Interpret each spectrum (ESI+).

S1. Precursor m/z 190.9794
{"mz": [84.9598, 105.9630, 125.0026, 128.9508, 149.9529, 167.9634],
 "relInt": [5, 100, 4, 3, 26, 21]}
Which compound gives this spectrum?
Likely inorganic or metal-containing ion. Eluted at 0.3 min.

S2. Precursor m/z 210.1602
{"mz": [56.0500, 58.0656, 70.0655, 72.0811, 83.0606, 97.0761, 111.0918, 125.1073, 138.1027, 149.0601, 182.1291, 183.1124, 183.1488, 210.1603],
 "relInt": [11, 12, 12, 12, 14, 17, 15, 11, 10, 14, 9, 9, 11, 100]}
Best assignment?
Peaks explained: 111.0918 C6H11N2+, 97.0761 C5H9N2+, 83.0606 C4H7N2+, 72.0811 C4H10N+, 70.0655 C4H8N+, 58.0656 C3H8N+. Ion formula probably C11H20N3O+. Eluted at 0.0 min.
Possible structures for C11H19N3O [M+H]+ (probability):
- 4-(5,7-dimethyl-2,3-dihydro-1H-1,4-diazepin-6-yl)morpholine, CC1=NCCNC(C)=C1N1CCOCC1, p=10%
- CC1CN(C(C)C)C(CC#N)C(=O)N1C, p=3%
- something else, p=87%

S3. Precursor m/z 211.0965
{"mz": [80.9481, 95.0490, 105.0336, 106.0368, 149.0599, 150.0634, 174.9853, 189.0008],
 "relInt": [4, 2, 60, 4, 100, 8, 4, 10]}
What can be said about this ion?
Main product ions: 149.0599 C9H9O2+, 105.0336 C7H5O+. [M+H]+ of C11H14O4, probably 2-(2-Hydroxyethoxy)ethyl benzoate, O=C(OCCOCCO)c1ccccc1. Class: Benzene and substituted derivatives. Eluted at 0.3 min.
Possible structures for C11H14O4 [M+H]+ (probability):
- 2-(2-Hydroxyethoxy)ethyl benzoate, O=C(OCCOCCO)c1ccccc1, p=75%
- something else, p=25%

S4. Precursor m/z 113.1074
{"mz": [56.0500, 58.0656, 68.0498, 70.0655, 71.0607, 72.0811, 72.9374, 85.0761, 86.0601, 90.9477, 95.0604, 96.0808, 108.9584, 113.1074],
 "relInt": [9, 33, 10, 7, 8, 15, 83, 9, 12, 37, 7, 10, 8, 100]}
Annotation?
Peaks explained: 72.0811 C4H10N+, 58.0656 C3H8N+. C6H13N2+; most likely C6H12N2 as [M+H]+. No structure assigned. Eluted at 0.0 min.

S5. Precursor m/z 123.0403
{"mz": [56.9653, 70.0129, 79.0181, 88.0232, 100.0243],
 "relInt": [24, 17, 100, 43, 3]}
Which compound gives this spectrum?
Probably not a sample metabolite as such: magnesium adduct ion, MgC4H7N2O+. Eluted at 0.3 min.

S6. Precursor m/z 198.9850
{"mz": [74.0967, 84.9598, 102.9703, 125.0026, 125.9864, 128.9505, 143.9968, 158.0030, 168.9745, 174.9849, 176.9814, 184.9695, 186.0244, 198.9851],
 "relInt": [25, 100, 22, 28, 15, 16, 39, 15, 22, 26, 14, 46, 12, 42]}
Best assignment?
Probably not a sample metabolite as such: calcium adduct ion, CaC5H7N2O2S+. Eluted at 0.4 min.

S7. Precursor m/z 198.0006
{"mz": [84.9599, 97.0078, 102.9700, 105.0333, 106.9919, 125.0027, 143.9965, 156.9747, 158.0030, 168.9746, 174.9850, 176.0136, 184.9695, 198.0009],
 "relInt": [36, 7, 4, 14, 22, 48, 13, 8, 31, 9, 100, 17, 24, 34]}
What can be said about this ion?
Likely metal adduct ion. Eluted at 0.4 min.

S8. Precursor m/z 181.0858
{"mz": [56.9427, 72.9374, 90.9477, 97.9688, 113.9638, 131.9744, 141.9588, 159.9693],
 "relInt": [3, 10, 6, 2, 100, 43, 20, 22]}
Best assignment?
Ion formula probably C10H13O3+. Some main peaks are unassigned, so the spectrum may be mixed. Eluted at 0.2 min.

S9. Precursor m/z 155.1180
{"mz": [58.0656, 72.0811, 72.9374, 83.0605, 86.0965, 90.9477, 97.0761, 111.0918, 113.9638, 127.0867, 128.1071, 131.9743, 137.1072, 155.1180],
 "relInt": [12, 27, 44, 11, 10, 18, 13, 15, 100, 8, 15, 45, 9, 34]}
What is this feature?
Assigned ions: 128.1071 C7H14NO+, 111.0918 C6H11N2+, 97.0761 C5H9N2+, 72.0811 C4H10N+. The ion is C8H15N2O+. Some main peaks are unassigned, so the spectrum may be mixed. Eluted at 0.1 min.

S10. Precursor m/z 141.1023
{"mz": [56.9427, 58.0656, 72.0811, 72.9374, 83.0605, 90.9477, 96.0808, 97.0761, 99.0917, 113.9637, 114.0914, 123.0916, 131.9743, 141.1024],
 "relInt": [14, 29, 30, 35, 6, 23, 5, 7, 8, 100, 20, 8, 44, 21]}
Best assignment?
Main product ions: 123.0916 C7H11N2+, 114.0914 C6H12NO+, 99.0917 C5H11N2+, 97.0761 C5H9N2+, 72.0811 C4H10N+, 58.0656 C3H8N+. Ion formula probably C7H13N2O+. Some main peaks are unassigned, so the spectrum may be mixed. Eluted at 0.1 min.

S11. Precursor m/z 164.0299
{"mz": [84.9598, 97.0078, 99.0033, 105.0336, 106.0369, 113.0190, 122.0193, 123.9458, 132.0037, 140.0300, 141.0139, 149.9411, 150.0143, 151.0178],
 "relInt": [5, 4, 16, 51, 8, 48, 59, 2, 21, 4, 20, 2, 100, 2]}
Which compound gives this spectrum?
Precursor loses CH4O to 132.0037, C2H2O to 122.0193. Eluted at 0.3 min.

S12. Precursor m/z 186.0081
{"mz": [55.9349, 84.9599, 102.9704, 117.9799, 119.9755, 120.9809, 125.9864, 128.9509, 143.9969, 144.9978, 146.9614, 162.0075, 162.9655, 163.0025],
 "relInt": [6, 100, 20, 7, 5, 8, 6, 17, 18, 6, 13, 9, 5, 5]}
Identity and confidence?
Likely inorganic or metal-containing ion. Eluted at 0.4 min.

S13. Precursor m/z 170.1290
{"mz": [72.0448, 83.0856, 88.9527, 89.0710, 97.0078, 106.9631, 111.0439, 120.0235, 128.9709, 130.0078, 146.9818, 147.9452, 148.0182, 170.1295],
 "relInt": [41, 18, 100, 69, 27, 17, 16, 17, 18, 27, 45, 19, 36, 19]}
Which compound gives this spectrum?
Ion formula probably C8H16N3O+. Another ion of the same compound would help confirm this. Some main peaks are unassigned, so the spectrum may be mixed. Eluted at 0.2 min.

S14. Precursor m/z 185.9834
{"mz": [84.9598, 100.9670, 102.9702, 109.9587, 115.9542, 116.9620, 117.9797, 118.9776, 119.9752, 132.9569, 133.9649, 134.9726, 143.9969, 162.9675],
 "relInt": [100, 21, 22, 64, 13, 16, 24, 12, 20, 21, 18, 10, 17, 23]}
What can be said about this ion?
Likely inorganic or metal-containing ion. Eluted at 0.3 min.

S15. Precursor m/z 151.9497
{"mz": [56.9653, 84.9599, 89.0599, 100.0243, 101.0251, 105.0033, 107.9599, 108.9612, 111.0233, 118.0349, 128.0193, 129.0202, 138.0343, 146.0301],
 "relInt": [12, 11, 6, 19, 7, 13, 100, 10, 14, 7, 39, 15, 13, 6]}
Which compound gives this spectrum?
Precursor loses CO2 to 107.9599. Eluted at 0.3 min.

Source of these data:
Sample origin: Leptospira
MS platform: Q Exactive
Preparation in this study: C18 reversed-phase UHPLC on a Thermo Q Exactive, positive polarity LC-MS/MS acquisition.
Sample metadata: method: C18 RP-UHPLC Q Exactive positive mode
Tags: Metabolomics, Leptospira
MassIVE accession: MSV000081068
